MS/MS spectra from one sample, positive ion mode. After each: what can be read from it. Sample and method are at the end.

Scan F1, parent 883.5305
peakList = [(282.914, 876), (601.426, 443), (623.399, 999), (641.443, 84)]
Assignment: Ion formula probably C45H81NaO13P+. This scan alone may not settle the call. tR 920 s.

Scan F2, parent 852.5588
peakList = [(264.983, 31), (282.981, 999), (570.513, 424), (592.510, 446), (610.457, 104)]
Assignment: Ion formula probably C43H83NO13P+. Another ion of the same compound would help confirm this. tR 931 s.

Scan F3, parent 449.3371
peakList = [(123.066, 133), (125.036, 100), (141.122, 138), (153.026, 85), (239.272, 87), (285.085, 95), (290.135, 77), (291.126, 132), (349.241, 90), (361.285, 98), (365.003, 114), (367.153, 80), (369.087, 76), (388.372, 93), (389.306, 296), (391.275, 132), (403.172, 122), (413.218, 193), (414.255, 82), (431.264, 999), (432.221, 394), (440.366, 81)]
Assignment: Ion formula probably C26H45N2O4+. This scan alone may not settle the call. Some main peaks are unassigned, so the spectrum may be mixed. tR 936 s.

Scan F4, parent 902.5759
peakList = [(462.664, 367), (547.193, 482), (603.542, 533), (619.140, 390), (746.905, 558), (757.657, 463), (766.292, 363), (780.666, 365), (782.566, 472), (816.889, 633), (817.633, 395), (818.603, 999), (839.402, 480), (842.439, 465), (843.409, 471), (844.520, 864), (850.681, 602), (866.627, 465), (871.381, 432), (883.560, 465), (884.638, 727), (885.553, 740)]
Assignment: Ion formula probably C47H85NO13P+. Another ion of the same compound would help confirm this. Some main peaks are unassigned, so the spectrum may be mixed. tR 933 s.

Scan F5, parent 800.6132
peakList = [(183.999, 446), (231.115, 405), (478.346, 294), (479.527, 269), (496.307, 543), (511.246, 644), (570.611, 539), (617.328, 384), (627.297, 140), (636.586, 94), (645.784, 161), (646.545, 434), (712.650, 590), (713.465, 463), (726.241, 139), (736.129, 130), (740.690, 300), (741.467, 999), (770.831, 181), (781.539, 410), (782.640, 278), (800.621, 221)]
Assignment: Ion formula probably C45H87NO8P+. This scan alone may not settle the call. tR 958 s.

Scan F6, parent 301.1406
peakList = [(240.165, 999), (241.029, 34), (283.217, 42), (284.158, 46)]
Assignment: Ion formula C16H22NaO4+; adduct and structure open. Another ion of the same compound would help confirm this. Some main peaks are unassigned, so the spectrum may be mixed. tR 970 s.

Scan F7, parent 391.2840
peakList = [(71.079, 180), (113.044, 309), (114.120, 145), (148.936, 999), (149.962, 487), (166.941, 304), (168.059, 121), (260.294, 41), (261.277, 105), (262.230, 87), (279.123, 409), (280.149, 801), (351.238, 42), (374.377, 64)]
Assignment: Ion formula probably C24H39O4+. This scan alone may not settle the call. Some main peaks are unassigned, so the spectrum may be mixed. tR 928 s.

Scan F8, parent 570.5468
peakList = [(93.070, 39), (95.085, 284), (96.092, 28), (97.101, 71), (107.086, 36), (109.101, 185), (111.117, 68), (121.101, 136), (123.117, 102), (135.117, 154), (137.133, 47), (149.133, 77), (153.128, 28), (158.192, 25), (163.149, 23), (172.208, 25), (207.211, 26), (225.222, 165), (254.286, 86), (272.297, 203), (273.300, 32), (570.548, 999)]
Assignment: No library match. No confident formula. By mass alone: 163.149 C12H19+, 153.128 C10H17O+, 149.133 C11H17+, 137.133 C10H17+, 135.117 C10H15+, 123.117 C9H15+, 121.101 C9H13+, 111.117 C8H15+, 109.101 C8H13+, 107.086 C8H11+, 97.101 C7H13+, 95.085 C7H11+, 93.070 C7H9+. tR 960 s.

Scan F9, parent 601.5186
peakList = [(93.070, 107, "C7H9+"), (95.085, 445, "C7H11+"), (97.101, 151, "C7H13+"), (107.086, 108, "C8H11+"), (109.101, 287, "C8H13+"), (111.117, 87, "C8H15+"), (121.101, 230, "C9H13+"), (123.117, 169, "C9H15+"), (133.101, 72, "C10H13+"), (135.117, 232, "C10H15+"), (137.133, 84, "C10H17+"), (147.117, 53, "C11H15+"), (149.133, 135, "C11H17+"), (151.148, 51, "C11H19+"), (153.128, 56, "C10H17O+"), (161.133, 57, "C12H17+"), (163.148, 83, "C12H19+"), (175.148, 63, "C13H19+"), (247.243, 86, "C18H31+"), (263.237, 175, "C18H31O+"), (265.253, 197, "C18H33O+"), (601.520, 999, "C39H69O4+ (precursor)")]
Assignment: C39H69O4+; most likely C39H70O5 as [M+H-H2O]+. No structure assigned. tR 924 s.

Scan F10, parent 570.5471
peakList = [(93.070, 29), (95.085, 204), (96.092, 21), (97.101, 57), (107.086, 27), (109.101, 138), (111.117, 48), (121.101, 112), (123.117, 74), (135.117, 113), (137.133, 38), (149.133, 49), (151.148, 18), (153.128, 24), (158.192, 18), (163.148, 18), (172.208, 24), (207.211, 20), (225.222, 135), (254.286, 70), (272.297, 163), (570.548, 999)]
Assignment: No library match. No confident formula. By mass alone: 163.148 C12H19+, 153.128 C10H17O+, 151.148 C11H19+, 149.133 C11H17+, 137.133 C10H17+, 135.117 C10H15+, 123.117 C9H15+, 121.101 C9H13+, 111.117 C8H15+, 109.101 C8H13+, 107.086 C8H11+, 97.101 C7H13+, 95.085 C7H11+, 93.070 C7H9+. tR 929 s.

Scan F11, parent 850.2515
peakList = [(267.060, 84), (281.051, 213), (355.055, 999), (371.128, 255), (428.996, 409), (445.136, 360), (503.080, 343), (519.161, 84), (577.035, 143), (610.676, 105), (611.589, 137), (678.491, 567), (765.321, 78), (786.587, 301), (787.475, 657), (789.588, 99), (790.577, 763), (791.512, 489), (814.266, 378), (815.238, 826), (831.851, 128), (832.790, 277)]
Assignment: Likely siloxane background ion. This scan alone may not settle the call. tR 952 s.

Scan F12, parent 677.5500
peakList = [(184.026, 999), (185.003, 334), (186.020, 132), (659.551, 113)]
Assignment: Ion formula probably C37H76N2O6P+. The selected precursor is its M+2 isotope peak. tR 969 s.

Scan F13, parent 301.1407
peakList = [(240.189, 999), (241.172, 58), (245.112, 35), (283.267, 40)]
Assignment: Ion formula C16H22NaO4+; adduct and structure open. Another ion of the same compound would help confirm this. Some main peaks are unassigned, so the spectrum may be mixed. tR 923 s.

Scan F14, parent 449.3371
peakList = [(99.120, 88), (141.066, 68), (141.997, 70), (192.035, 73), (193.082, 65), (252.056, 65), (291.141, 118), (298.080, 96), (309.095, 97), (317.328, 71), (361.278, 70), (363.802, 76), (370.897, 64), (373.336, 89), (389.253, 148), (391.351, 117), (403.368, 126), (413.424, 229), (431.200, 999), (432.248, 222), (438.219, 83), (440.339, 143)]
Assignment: Ion formula probably C26H45N2O4+. This scan alone may not settle the call. Some main peaks are unassigned, so the spectrum may be mixed. tR 913 s.

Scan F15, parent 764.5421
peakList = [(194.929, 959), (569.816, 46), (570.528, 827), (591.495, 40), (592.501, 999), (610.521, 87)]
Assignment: Ion formula probably C40H79NO10P+. This scan alone may not settle the call. tR 961 s.

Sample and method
Instrument: LTQ Velos ETD
Run type: pooled QC
Method: LC-MS/MS lipidomics, positive mode
Project: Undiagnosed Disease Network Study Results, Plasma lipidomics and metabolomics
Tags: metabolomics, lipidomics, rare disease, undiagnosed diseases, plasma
